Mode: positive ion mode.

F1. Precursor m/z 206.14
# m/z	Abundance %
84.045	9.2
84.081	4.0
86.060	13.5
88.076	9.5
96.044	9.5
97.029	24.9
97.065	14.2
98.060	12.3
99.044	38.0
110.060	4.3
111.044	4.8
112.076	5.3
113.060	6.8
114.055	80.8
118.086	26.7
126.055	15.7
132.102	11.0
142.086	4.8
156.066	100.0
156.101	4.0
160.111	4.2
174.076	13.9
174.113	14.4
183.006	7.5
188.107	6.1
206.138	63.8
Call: By mass alone: 174.113 C8H16NO3+, 132.102 C6H14NO2+, 118.086 C5H12NO2+, 88.076 C4H10NO+, 86.060 C4H8NO+. Observed at 1.1 min.

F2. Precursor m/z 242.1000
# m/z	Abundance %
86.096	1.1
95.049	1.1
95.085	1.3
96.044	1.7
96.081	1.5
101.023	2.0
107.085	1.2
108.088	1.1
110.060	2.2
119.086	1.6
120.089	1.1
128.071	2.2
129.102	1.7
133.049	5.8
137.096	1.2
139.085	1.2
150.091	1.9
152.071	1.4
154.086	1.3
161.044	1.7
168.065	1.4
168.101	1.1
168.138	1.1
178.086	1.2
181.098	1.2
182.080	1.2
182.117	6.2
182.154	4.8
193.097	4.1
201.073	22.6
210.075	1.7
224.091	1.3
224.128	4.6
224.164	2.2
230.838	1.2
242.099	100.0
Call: By mass alone: 161.044 C6H9O5+, 154.086 C8H12NO2+, 128.071 C6H10NO2+, 110.060 C6H8NO+, 107.085 C8H11+, 101.023 C4H5O3+, 96.081 C6H10N+, 96.044 C5H6NO+, 95.049 C6H7O+. Observed at 1.1 min.

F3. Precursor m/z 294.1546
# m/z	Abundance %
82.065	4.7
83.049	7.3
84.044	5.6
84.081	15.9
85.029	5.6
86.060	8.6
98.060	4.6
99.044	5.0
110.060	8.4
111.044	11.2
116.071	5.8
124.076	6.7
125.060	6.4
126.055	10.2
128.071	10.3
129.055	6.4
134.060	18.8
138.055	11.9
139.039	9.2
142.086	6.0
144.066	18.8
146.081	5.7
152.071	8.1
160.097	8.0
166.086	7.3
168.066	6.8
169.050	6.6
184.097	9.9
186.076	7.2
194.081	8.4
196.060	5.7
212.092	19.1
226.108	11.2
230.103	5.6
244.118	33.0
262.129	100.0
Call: By mass alone: 160.097 C7H14NO3+, 146.081 C6H12NO3+, 144.066 C6H10NO3+, 142.086 C7H12NO2+, 129.055 C6H9O3+, 128.071 C6H10NO2+, 116.071 C5H10NO2+, 99.044 C5H7O2+, 86.060 C4H8NO+, 85.029 C4H5O2+, 84.081 C5H10N+, 84.044 C4H6NO+, 83.049 C5H7O+. Often a marker: 84.081 (lysine or pipecolate immonium); isomers are possible. Observed at 1.1 min.

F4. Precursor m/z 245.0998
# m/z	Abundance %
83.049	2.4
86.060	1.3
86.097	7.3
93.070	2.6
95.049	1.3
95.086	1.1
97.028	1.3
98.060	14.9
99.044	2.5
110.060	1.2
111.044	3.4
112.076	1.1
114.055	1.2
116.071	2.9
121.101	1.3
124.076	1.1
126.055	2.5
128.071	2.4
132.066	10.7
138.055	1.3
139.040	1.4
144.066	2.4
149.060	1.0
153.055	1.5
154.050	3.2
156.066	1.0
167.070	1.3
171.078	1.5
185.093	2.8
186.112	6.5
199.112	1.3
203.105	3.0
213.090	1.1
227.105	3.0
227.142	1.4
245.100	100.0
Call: By mass alone: 138.055 C7H8NO2+, 128.071 C6H10NO2+, 126.055 C6H8NO2+, 124.076 C7H10NO+, 121.101 C9H13+, 116.071 C5H10NO2+, 114.055 C5H8NO2+, 112.076 C6H10NO+, 110.060 C6H8NO+, 98.060 C5H8NO+, 95.086 C7H11+, 95.049 C6H7O+, 93.070 C7H9+, 86.097 C5H12N+, 86.060 C4H8NO+, 83.049 C5H7O+. Often a marker: 86.097 (leucine or isoleucine immonium); isomers are possible. Observed at 1.1 min.

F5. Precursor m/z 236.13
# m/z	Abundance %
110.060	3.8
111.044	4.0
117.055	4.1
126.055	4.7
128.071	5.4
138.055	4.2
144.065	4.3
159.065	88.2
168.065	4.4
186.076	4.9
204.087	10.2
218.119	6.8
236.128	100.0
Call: By mass alone: 128.071 C6H10NO2+, 126.055 C6H8NO2+. Observed at 1.2 min.

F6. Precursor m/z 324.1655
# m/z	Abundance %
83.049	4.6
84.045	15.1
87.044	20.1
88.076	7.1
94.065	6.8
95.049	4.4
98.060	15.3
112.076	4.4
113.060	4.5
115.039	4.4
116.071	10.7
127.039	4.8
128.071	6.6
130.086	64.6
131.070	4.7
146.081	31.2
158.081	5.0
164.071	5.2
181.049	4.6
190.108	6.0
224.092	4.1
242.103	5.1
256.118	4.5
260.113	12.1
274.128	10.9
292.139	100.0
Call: By mass alone: 158.081 C7H12NO3+, 146.081 C6H12NO3+, 130.086 C6H12NO2+, 128.071 C6H10NO2+, 116.071 C5H10NO2+, 98.060 C5H8NO+, 94.065 C6H8N+, 88.076 C4H10NO+, 87.044 C4H7O2+, 84.045 C4H6NO+. Often a marker: 84.045 (glutamate or glutamine fragment); isomers are possible. Observed at 1.2 min.

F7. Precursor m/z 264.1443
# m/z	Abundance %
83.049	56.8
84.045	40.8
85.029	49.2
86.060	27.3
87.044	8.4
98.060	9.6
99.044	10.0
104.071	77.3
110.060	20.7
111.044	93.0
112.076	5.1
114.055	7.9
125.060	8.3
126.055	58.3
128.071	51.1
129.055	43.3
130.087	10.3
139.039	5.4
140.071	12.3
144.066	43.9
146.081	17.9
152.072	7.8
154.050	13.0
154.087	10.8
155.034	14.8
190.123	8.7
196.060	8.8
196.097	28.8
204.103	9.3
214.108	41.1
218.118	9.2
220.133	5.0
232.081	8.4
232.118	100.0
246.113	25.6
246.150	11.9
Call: By mass alone: 146.081 C6H12NO3+, 144.066 C6H10NO3+, 130.087 C6H12NO2+, 129.055 C6H9O3+, 128.071 C6H10NO2+, 114.055 C5H8NO2+, 112.076 C6H10NO+, 104.071 C4H10NO2+, 99.044 C5H7O2+, 98.060 C5H8NO+, 87.044 C4H7O2+, 86.060 C4H8NO+, 85.029 C4H5O2+, 84.045 C4H6NO+, 83.049 C5H7O+. Often a marker: 84.045 (glutamate or glutamine fragment); isomers are possible. Observed at 1.2 min.

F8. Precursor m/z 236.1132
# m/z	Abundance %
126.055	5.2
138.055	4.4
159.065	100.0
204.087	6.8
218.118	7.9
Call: By mass alone: 159.065 C7H11O4+. Observed at 1.2 min.

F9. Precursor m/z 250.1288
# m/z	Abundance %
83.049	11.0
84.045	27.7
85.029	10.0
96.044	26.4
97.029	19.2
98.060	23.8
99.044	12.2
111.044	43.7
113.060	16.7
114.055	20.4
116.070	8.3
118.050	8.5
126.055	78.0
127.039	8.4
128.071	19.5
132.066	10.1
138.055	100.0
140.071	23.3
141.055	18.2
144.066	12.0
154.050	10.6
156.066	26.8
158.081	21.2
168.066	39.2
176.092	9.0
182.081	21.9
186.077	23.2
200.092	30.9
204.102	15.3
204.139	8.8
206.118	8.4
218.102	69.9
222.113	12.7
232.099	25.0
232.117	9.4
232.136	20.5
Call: By mass alone: 158.081 C7H12NO3+, 144.066 C6H10NO3+, 132.066 C5H10NO3+, 128.071 C6H10NO2+, 118.050 C4H8NO3+, 116.070 C5H10NO2+, 114.055 C5H8NO2+, 113.060 C6H9O2+, 99.044 C5H7O2+, 98.060 C5H8NO+, 85.029 C4H5O2+, 84.045 C4H6NO+, 83.049 C5H7O+. Often a marker: 84.045 (glutamate or glutamine fragment); isomers are possible. Observed at 1.2 min.

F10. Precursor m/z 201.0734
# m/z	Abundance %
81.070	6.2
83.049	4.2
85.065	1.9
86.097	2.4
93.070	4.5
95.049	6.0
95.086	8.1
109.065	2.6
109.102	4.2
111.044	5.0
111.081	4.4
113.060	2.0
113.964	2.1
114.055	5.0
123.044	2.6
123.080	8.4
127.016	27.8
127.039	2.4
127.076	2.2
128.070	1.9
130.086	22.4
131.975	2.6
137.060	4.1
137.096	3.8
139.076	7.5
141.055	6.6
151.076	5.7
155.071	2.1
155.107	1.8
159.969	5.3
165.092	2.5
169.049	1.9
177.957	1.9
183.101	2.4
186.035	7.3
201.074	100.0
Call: By mass alone: 128.070 C6H10NO2+, 127.039 C6H7O3+, 85.065 C5H9O+. Observed at 1.2 min.

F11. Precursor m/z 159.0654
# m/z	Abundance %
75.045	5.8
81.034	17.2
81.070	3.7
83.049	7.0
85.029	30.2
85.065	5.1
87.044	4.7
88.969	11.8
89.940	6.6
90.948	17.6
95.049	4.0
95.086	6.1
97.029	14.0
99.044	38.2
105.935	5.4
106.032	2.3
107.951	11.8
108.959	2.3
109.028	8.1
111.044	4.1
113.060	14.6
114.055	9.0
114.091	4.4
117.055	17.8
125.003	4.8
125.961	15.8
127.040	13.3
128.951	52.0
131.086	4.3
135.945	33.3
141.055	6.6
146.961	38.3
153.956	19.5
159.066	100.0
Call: By mass alone: 141.055 C7H9O3+, 117.055 C5H9O3+, 114.055 C5H8NO2+, 113.060 C6H9O2+, 111.044 C6H7O2+, 99.044 C5H7O2+, 97.029 C5H5O2+, 95.049 C6H7O+, 87.044 C4H7O2+, 85.065 C5H9O+, 85.029 C4H5O2+, 83.049 C5H7O+, 81.070 C6H9+, 81.034 C5H5O+, 75.045 C3H7O2+. Observed at 1.2 min.

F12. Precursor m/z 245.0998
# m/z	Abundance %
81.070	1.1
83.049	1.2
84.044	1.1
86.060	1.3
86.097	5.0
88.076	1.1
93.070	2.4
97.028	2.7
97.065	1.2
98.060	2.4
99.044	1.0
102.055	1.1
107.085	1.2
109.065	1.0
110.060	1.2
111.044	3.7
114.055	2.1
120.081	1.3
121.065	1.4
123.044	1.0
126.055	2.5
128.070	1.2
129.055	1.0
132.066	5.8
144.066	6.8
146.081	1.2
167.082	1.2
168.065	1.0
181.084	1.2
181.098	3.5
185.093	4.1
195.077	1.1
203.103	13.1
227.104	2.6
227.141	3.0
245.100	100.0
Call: By mass alone: 168.065 C8H10NO3+, 167.082 C8H11N2O2+, 128.070 C6H10NO2+, 126.055 C6H8NO2+, 121.065 C8H9O+, 120.081 C8H10N+, 114.055 C5H8NO2+, 110.060 C6H8NO+, 109.065 C7H9O+, 107.085 C8H11+, 102.055 C4H8NO2+, 98.060 C5H8NO+, 97.065 C6H9O+, 93.070 C7H9+, 88.076 C4H10NO+, 86.097 C5H12N+, 86.060 C4H8NO+, 84.044 C4H6NO+, 83.049 C5H7O+, 81.070 C6H9+. Often a marker: 86.097 (leucine or isoleucine immonium); isomers are possible. Observed at 1.2 min.

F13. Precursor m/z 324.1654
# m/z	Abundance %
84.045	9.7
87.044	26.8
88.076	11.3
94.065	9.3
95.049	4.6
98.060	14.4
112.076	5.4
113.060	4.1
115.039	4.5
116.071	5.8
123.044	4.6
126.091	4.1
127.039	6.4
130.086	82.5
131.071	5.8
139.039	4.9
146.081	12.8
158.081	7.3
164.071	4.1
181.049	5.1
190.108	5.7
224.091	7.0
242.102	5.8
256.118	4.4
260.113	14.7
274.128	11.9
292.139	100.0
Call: By mass alone: 158.081 C7H12NO3+, 146.081 C6H12NO3+, 131.071 C6H11O3+, 130.086 C6H12NO2+, 116.071 C5H10NO2+, 112.076 C6H10NO+, 98.060 C5H8NO+, 94.065 C6H8N+, 88.076 C4H10NO+, 87.044 C4H7O2+, 84.045 C4H6NO+. Observed at 1.3 min.

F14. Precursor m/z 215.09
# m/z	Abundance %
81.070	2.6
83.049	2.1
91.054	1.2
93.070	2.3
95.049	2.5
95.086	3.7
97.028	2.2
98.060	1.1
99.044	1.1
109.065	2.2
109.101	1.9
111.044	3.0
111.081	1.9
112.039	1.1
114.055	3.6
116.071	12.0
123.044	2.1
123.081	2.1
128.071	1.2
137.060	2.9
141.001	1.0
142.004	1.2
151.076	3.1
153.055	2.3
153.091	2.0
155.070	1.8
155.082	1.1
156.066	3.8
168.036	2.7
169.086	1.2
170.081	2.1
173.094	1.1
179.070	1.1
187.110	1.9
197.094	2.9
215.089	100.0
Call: By mass alone: 170.081 C8H12NO3+, 156.066 C7H10NO3+, 155.082 C7H11N2O2+, 155.070 C8H11O3+, 153.091 C9H13O2+, 153.055 C8H9O3+, 151.076 C9H11O2+, 137.060 C8H9O2+, 123.081 C8H11O+, 123.044 C7H7O2+, 111.081 C7H11O+, 111.044 C6H7O2+, 109.101 C8H13+, 109.065 C7H9O+, 99.044 C5H7O2+, 98.060 C5H8NO+, 97.028 C5H5O2+, 95.086 C7H11+, 95.049 C6H7O+, 93.070 C7H9+, 91.054 C7H7+, 83.049 C5H7O+, 81.070 C6H9+. Observed at 1.3 min.

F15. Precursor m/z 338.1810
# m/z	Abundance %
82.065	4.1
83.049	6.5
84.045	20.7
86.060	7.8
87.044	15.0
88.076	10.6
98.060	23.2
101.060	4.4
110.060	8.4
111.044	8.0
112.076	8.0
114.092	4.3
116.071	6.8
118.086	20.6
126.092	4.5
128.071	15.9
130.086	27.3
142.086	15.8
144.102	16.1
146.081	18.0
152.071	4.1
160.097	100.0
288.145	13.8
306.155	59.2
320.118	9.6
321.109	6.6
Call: By mass alone: 160.097 C7H14NO3+, 146.081 C6H12NO3+, 144.102 C7H14NO2+, 142.086 C7H12NO2+, 130.086 C6H12NO2+, 128.071 C6H10NO2+, 118.086 C5H12NO2+, 116.071 C5H10NO2+, 112.076 C6H10NO+, 111.044 C6H7O2+, 110.060 C6H8NO+, 98.060 C5H8NO+, 88.076 C4H10NO+, 87.044 C4H7O2+, 86.060 C4H8NO+, 84.045 C4H6NO+, 83.049 C5H7O+. Often a marker: 84.045 (glutamate or glutamine fragment); isomers are possible. Observed at 1.3 min.

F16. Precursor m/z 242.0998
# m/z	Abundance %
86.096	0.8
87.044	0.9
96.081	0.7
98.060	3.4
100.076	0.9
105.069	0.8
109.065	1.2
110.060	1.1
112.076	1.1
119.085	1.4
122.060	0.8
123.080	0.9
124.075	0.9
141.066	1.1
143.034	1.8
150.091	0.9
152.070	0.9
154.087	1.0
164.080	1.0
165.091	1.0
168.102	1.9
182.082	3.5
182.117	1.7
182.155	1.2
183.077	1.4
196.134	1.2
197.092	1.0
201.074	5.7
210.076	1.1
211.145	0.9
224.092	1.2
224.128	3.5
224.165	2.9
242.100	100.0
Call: By mass alone: 112.076 C6H10NO+, 100.076 C5H10NO+, 98.060 C5H8NO+, 96.081 C6H10N+, 87.044 C4H7O2+, 86.096 C5H12N+. Observed at 1.3 min.

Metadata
Source given for the study: environmental samples
Instrument: Q Exactive
Setting: coral reef, Moorea
Extract: solid-phase extraction (PPL)
Material: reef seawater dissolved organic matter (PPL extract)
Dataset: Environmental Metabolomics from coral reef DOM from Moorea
